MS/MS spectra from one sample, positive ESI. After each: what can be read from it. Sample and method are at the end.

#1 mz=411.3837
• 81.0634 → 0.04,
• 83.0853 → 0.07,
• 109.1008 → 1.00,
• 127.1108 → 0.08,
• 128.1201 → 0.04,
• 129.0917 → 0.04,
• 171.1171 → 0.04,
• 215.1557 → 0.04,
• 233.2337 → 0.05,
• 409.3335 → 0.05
Tentative composition C26H51O3+. Retention 8.4 min.
Peak formulas, by exact mass: 127.1108 C8H15O+; 109.1008 C8H13+; 83.0853 C6H11+

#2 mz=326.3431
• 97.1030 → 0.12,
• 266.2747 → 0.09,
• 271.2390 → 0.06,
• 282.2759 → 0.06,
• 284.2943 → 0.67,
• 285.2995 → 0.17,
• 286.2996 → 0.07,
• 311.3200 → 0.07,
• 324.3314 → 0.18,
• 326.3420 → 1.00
Tentative composition C21H44NO+. A better scan would help confirm this. Retention 8.4 min.
Structure candidates for C21H43NO [M+H]+, most likely first: N-propan-2-yloctadecanamide, CCCCCCCCCCCCCCCCCC(=O)NC(C)C: 9%; 16-methyl-N-propan-2-ylheptadecanamide, CC(C)CCCCCCCCCCCCCCC(=O)NC(C)C: 6%; none of these: 85%
Peak formulas, by exact mass: 326.3420 precursor; 284.2943 C18H38NO+ (C3H6 lost)

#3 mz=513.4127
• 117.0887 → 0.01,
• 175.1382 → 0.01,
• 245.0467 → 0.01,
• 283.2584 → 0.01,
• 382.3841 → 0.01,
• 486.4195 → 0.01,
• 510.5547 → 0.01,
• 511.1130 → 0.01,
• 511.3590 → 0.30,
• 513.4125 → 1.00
Tentative composition C28H58NaO6+. Another ion of the same compound would help confirm this. Retention 8.5 min.

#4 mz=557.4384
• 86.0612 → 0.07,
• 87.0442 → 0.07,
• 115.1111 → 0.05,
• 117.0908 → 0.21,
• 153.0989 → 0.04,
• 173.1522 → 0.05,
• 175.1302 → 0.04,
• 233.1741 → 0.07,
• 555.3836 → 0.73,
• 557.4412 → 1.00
Tentative composition C30H62NaO7+. Another ion of the same compound would help confirm this. Retention 8.5 min.

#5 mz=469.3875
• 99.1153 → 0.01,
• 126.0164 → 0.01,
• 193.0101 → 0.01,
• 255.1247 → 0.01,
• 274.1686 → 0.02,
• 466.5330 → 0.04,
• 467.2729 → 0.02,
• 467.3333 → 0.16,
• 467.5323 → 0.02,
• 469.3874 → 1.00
Tentative composition C26H54NaO5+. Another ion of the same compound would help confirm this. Retention 8.5 min.

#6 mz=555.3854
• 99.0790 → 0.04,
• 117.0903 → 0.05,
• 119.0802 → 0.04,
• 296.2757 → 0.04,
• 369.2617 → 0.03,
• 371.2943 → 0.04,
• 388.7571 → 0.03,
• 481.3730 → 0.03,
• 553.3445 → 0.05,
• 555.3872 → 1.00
Tentative composition C29H56NaO8+. Another ion of the same compound would help confirm this. Retention 8.5 min.

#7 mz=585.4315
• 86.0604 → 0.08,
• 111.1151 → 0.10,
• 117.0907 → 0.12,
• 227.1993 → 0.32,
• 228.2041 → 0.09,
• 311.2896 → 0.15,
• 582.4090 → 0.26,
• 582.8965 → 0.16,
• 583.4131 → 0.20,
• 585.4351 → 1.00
Tentative composition C33H61O8+. A better scan would help confirm this. Retention 8.5 min.

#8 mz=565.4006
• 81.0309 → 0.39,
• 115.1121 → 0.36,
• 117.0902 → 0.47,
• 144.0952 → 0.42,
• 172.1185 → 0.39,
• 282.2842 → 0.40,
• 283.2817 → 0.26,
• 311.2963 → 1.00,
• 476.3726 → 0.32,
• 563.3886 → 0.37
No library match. Formula: undetermined. By mass alone: 172.1185 C6H14N5O+, 115.1121 C7H15O+. Retention 8.5 min.

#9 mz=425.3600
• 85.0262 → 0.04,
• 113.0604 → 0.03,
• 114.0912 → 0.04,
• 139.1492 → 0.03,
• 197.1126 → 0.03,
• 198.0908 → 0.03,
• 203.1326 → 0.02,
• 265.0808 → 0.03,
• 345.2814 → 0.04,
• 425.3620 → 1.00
Tentative composition C26H49O4+. A better scan would help confirm this. Retention 8.6 min.

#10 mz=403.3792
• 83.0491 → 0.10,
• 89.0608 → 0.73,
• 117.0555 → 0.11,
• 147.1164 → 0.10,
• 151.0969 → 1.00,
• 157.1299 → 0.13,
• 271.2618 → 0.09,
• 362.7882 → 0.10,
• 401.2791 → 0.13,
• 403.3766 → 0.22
Tentatively 2-[2-(2-octadecoxyethoxy)ethoxy]ethanol, CCCCCCCCCCCCCCCCCCOCCOCCOCCO or a related isomer (C24H50O4, [M+H]+). Retention 8.6 min.

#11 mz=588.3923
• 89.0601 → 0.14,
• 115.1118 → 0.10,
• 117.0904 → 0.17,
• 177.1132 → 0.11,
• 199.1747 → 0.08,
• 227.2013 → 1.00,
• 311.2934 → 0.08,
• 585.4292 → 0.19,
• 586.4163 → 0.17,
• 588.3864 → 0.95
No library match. Formula: undetermined. By mass alone: 115.1118 C7H15O+, 89.0601 C4H9O2+. Retention 8.6 min.

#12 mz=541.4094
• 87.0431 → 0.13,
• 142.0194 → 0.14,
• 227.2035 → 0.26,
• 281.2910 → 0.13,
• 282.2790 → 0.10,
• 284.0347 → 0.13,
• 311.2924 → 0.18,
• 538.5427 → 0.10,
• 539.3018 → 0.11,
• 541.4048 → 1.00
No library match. Formula: undetermined. By mass alone: 87.0431 C4H7O2+. Retention 8.6 min.

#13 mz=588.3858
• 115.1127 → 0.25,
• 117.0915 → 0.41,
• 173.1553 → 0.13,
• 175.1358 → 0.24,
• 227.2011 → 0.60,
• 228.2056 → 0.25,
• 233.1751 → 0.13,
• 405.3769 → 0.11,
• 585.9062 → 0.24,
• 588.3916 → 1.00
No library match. Formula: undetermined. By mass alone: 117.0915 C6H13O2+. Retention 8.6 min.

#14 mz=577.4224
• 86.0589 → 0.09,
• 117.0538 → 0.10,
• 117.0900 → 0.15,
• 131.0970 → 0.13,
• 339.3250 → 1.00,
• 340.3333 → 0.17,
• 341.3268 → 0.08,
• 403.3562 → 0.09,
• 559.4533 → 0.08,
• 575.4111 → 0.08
Tentative composition C33H62KO5+. Another ion of the same compound would help confirm this. Retention 8.6 min.
Peak formulas, by exact mass: 403.3562 C27H47O2+ (C6H15KO3 lost); 339.3250 C22H43O2+; 117.0900 C6H13O2+; 117.0538 C5H9O3+

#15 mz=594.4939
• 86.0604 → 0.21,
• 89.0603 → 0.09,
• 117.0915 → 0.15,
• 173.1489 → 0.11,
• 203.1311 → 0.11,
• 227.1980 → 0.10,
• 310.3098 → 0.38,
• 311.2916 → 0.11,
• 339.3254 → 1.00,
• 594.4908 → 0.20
Tentative composition C32H68NO8+. A better scan would help confirm this. Retention 8.7 min.

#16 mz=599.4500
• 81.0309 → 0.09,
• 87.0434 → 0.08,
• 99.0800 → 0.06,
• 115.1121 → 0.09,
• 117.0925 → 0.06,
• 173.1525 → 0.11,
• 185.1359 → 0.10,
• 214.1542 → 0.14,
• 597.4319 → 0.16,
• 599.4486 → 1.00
Tentative composition C32H64NaO8+. A better scan would help confirm this. Retention 8.7 min.

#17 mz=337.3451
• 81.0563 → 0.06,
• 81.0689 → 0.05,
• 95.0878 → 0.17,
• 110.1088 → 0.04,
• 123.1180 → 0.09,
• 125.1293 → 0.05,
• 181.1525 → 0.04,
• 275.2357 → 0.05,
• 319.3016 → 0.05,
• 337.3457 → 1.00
The ion is C23H45O+. A better scan would help confirm this. Retention 8.7 min.

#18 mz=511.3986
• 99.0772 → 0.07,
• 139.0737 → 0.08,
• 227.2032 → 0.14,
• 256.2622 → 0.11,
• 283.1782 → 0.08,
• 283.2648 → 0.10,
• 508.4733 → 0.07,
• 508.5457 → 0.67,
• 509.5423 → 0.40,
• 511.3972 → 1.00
Tentative composition C28H56NaO6+. A better scan would help confirm this. Much of the strong signal is not assigned to this ion. Retention 8.7 min.

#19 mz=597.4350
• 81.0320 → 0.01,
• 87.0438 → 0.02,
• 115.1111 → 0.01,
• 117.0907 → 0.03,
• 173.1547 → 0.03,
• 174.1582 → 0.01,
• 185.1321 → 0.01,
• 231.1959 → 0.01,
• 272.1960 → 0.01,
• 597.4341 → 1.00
Tentative composition C32H62NaO8+. Another ion of the same compound would help confirm this. Retention 8.7 min.
Peak formulas, by exact mass: 597.4341 precursor; 231.1959 C13H27O3+; 185.1321 C14H17+; 117.0907 C6H13O2+; 115.1111 C7H15O+; 87.0438 C4H7O2+

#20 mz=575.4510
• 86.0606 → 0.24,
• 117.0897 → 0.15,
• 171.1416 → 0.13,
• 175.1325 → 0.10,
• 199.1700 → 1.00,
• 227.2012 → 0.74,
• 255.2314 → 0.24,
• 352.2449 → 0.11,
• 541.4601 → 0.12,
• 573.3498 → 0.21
Tentative composition C32H63O8+. Retention 8.7 min.
Peak formulas, by exact mass: 255.2314 C16H31O2+; 227.2012 C14H27O2+; 199.1700 C12H23O2+; 175.1325 C9H19O3+; 117.0897 C6H13O2+

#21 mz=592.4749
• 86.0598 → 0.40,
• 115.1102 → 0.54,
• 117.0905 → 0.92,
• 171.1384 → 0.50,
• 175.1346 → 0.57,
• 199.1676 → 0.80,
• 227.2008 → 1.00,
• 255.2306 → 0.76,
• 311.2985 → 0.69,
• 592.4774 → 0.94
Tentative composition C32H66NO8+. A better scan would help confirm this. Retention 8.7 min.
Peak formulas, by exact mass: 592.4774 precursor; 255.2306 C16H31O2+; 227.2008 C14H27O2+; 199.1676 C12H23O2+; 175.1346 C12H17N+•; 171.1384 C10H19O2+; 117.0905 C6H13O2+

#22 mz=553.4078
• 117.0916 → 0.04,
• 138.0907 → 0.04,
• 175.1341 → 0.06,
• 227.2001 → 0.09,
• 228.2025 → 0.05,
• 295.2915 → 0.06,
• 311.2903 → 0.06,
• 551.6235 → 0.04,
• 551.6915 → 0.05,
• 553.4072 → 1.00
Tentative composition C30H58NaO7+. Another ion of the same compound would help confirm this. Retention 8.8 min.

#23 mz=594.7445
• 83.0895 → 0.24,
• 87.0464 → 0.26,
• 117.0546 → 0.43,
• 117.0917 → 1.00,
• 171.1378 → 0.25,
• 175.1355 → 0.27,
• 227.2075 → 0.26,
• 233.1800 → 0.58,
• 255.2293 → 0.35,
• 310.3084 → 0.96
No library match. Formula: undetermined. By mass alone: 117.0917 C6H13O2+, 117.0546 C5H9O3+. Retention 8.8 min.

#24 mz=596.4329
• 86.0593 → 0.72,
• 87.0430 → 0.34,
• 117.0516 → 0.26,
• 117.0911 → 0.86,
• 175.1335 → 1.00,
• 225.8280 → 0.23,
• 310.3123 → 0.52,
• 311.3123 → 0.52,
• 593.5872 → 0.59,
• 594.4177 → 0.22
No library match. Tentative formulas, best first: C37H58NO5+, score 0.15. By mass alone: 117.0911 C6H13O2+, 87.0430 C4H7O2+, 86.0593 C4H8NO+. Retention 8.8 min.

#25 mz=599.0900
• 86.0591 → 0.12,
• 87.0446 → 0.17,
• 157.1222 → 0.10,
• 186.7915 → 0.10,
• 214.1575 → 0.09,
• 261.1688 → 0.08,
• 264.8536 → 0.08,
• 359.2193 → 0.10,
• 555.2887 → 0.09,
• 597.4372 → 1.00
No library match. Formula: undetermined. By mass alone: 157.1222 C9H17O2+, 87.0446 C4H7O2+, 86.0591 C4H8NO+. Retention 8.8 min.

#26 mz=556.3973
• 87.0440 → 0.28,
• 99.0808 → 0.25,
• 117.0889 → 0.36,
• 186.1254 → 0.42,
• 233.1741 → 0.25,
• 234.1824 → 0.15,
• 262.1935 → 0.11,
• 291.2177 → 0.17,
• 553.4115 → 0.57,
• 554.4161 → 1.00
Tentative composition C34H54NO5+. A better scan would help confirm this. Much of the strong signal is not assigned to this ion. Retention 8.8 min.

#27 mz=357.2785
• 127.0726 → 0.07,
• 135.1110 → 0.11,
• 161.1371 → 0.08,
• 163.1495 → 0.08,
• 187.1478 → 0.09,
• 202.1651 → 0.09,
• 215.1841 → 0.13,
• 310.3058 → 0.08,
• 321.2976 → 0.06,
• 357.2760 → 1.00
Tentative composition C24H37O2+. Retention 8.9 min.

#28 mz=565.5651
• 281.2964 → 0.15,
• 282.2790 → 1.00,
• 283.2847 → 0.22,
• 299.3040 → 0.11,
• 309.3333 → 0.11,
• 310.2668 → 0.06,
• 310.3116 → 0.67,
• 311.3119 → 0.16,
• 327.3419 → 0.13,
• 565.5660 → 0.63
Likely N-[2-(hexadecanoylamino)ethyl]octadecanamide, CCCCCCCCCCCCCCCCCC(=O)NCCNC(=O)CCCCCCCCCCCCCCC or a close isomer (C36H72N2O2, [M+H]+). Retention 8.9 min.
Structure candidates for C36H72N2O2 [M+H]+, most likely first: N-[2-(hexadecanoylamino)ethyl]octadecanamide, CCCCCCCCCCCCCCCCCC(=O)NCCNC(=O)CCCCCCCCCCCCCCC: 71%; none of these: 29%
Peak formulas, by exact mass: 565.5660 precursor; 310.3116 C20H40NO+; 299.3040 C18H39N2O+; 282.2790 C18H36NO+

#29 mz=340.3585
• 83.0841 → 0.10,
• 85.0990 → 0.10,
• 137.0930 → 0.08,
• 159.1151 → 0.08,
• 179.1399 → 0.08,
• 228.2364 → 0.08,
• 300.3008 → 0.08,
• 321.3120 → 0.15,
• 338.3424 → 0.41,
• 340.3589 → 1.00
Tentative composition C22H46NO+. A better scan would help confirm this. Retention 8.9 min.

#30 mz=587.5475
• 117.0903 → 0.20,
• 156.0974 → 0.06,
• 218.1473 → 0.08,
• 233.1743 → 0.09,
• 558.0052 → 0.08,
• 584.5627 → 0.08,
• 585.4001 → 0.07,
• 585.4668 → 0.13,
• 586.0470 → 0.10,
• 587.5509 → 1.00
Tentative composition C36H72N2NaO2+. Another ion of the same compound would help confirm this. Retention 9.0 min.

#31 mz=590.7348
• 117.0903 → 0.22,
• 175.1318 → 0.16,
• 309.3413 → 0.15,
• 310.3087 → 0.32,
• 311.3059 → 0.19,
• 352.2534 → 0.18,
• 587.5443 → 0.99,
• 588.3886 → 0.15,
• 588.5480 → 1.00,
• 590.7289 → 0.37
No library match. Formula: undetermined. Retention 9.1 min.

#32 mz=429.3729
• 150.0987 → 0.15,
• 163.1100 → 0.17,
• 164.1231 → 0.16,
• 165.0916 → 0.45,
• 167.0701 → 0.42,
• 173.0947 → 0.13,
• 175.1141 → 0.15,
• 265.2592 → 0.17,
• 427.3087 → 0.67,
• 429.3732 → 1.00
Tentative composition C29H49O2+. Retention 9.1 min.

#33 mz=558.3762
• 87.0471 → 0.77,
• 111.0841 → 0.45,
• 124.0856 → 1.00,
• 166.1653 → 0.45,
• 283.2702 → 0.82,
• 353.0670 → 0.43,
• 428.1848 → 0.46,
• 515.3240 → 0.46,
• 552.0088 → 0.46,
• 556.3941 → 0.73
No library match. Formula: undetermined. Retention 9.1 min.

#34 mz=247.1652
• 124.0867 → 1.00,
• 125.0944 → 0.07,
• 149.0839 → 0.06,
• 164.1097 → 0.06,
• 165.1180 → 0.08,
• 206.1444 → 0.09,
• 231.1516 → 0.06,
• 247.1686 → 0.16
Tentative composition C12H19N6+. A better scan would help confirm this. Retention 9.1 min.
Peak formulas, by exact mass: 247.1686 precursor; 124.0867 C6H10N3+ (C6H9N3 lost)

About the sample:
Sample origin: Homo sapiens
Instrument: maXis
Study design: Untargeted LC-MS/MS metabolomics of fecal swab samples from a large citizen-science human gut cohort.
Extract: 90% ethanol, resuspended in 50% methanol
Material: feces
Clinical group: healthy
Study: AmericanGut3K dataset
